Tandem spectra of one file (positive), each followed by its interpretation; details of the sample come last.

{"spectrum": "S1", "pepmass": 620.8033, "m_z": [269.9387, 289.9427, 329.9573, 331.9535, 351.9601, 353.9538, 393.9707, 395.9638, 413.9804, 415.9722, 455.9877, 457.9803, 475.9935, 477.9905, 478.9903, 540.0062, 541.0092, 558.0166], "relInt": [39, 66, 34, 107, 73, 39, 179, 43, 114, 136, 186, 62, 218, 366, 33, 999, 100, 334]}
Reads as inorganic or metal-containing ion. Estimated probability 0.80. It comes off at 3.3 min.

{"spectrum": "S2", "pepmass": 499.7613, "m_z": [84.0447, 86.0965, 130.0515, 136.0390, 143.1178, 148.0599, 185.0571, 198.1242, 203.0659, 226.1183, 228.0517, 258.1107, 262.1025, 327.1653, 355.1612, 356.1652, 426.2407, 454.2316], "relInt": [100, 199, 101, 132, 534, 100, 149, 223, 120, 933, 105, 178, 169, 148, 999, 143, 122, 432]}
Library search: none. Formula: undetermined. Fragments with one fitting formula: 143.1178 C7H15N2O+, 86.0965 C5H12N+, 84.0447 C4H6NO+. Possible markers: 86.0965 (leucine or isoleucine immonium). It comes off at 3.8 min.

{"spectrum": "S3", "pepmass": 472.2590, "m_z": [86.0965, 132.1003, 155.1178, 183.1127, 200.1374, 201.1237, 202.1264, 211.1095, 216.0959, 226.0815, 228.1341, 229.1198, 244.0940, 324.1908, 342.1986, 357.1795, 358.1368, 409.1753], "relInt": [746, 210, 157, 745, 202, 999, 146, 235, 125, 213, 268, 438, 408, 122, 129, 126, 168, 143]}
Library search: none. Formula: undetermined. Fragments with one fitting formula: 155.1178 C8H15N2O+, 86.0965 C5H12N+. Possible markers: 86.0965 (leucine or isoleucine immonium). It comes off at 4.1 min.

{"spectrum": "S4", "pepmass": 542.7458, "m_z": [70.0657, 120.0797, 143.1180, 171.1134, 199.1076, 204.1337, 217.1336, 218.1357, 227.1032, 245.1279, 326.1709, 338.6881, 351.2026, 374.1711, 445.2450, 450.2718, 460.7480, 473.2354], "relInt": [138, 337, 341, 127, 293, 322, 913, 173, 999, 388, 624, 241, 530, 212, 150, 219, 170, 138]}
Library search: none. Formula: undetermined. Fragments with one fitting formula: 171.1134 C8H15N2O2+, 143.1180 C7H15N2O+, 70.0657 C4H8N+. It comes off at 4.2 min.

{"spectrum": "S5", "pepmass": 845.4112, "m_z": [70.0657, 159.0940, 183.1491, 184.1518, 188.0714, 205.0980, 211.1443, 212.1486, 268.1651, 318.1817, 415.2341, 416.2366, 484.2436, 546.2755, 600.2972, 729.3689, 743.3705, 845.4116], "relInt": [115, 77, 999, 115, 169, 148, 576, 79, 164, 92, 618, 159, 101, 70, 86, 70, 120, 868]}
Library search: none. Formula: undetermined. Fragments with one fitting formula: 70.0657 C4H8N+. It comes off at 4.2 min.

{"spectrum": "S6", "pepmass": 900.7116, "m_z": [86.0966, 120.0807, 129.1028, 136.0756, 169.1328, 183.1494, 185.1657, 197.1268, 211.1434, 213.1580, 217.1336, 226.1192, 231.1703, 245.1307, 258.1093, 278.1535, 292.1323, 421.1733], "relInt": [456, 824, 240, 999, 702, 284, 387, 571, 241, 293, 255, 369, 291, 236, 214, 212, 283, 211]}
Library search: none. Formula: undetermined. Fragments with one fitting formula: 136.0756 C8H10NO+, 129.1028 C6H13N2O+, 120.0807 C8H10N+, 86.0966 C5H12N+. Possible markers: 136.0756 (tyrosine immonium), 120.0807 (phenylalanine immonium), 86.0966 (leucine or isoleucine immonium). It comes off at 5.2 min.

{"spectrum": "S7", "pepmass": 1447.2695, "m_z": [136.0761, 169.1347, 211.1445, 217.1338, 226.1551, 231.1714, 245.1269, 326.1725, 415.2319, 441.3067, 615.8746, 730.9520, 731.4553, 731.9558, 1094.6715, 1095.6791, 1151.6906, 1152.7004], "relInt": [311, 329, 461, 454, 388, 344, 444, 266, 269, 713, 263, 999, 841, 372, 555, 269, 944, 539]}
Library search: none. Formula: undetermined. Fragments with one fitting formula: 136.0761 C8H10NO+. Possible markers: 136.0761 (tyrosine immonium). It comes off at 5.3 min.

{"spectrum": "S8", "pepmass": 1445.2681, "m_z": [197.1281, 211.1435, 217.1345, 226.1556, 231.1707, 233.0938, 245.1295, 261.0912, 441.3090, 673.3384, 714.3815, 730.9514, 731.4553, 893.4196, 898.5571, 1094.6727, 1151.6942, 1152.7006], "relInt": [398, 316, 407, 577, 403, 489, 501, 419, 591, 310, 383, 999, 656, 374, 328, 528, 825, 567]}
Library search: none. Formula: undetermined. It comes off at 5.4 min.

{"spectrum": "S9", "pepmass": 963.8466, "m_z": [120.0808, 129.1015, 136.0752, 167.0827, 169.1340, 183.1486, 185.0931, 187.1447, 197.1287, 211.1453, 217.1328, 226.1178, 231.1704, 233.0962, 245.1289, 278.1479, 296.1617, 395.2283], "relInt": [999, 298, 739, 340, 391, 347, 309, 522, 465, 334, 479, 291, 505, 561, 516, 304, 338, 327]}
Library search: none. Formula: undetermined. Fragments with one fitting formula: 169.1340 C9H17N2O+, 120.0808 C8H10N+. Possible markers: 120.0808 (phenylalanine immonium). It comes off at 5.4 min.

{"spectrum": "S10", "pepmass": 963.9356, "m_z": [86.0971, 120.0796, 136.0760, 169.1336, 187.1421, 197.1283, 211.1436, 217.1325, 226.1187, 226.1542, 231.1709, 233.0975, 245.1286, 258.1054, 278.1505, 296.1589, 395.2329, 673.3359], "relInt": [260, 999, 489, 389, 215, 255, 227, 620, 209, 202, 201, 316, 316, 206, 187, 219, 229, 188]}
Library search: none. Formula: undetermined. Fragments with one fitting formula: 169.1336 C9H17N2O+, 136.0760 C8H10NO+. Possible markers: 136.0760 (tyrosine immonium). It comes off at 5.5 min.

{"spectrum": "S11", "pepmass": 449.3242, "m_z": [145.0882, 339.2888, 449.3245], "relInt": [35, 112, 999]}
Likely formula C25H46O5 ([M+Na]+, ion C25H46NaO5+). Class: Glycerolipids. This scan alone may not settle the call. Estimated probability 0.90. It comes off at 9.6 min.
Fragment ions: 449.3245 = precursor | 339.2888 = C21H39O3+

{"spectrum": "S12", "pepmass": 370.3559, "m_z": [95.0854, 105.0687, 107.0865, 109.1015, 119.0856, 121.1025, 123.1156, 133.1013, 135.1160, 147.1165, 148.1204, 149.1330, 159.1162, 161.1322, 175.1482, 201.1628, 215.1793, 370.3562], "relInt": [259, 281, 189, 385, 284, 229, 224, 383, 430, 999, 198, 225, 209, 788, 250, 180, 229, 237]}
Tentatively Cholesterol, CC(C)CCCC(C)C1CCC2C3CC=C4CC(O)CCC4(C)C3CCC12C (C27H46O, [M+H-H2O]+). Class: Steroids and steroid derivatives. What was isolated is the M+1 isotope of that ion. Estimated probability 0.54. It comes off at 11.0 min.

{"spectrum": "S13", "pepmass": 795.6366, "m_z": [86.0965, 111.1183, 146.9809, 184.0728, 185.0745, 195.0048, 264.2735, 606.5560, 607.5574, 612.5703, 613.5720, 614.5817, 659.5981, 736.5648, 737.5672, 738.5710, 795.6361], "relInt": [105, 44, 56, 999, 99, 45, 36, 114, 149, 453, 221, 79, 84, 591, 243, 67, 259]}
Tentative composition C44H89N2NaO6P+. Estimated probability 0.90. It comes off at 13.2 min.
Fragment ions: 795.6361 = precursor | 86.0965 = C5H12N+

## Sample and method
Source given for the study: food metagenome
Mass spectrometer: maXis
Run details: method: C18 reversed-phase UHPLC, maXis Impact, positive mode; material: yogurt; extract: ethanol
Dataset: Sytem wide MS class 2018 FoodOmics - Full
